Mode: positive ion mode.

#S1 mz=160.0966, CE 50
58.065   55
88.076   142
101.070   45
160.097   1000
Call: [M+H]+ of C7H13NO3; best candidate, uncertain: Betonicine, C[N+]1(C)CC(O)CC1C(=O)[O-]. (p = 0.69) The spectrum may be mixed. RT 429 s.
Peak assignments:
- 58.065 C3H8N+
- 88.076 C4H10NO+ (loss of C3H4O2)
- 160.097 C7H14NO3+ precursor
Candidates, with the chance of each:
- Betonicine, C[N+]1(C)CC(O)CC1C(=O)[O-] as [M+H]+: 69%
- 4-hydroxy-1,1-dimethyl-3-pyrrolidin-1-iumcarboxylic acid, C[N+]1(C)CC(O)C(C(=O)O)C1 as [M]+: 3%
- CN(C)C(C(O)C=O)C(O)CO as [M+H-H2O]+ (in silico): 3%
- something else: 25%

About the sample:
Instrument: Thermo Orbitrap Exploris 240
Sample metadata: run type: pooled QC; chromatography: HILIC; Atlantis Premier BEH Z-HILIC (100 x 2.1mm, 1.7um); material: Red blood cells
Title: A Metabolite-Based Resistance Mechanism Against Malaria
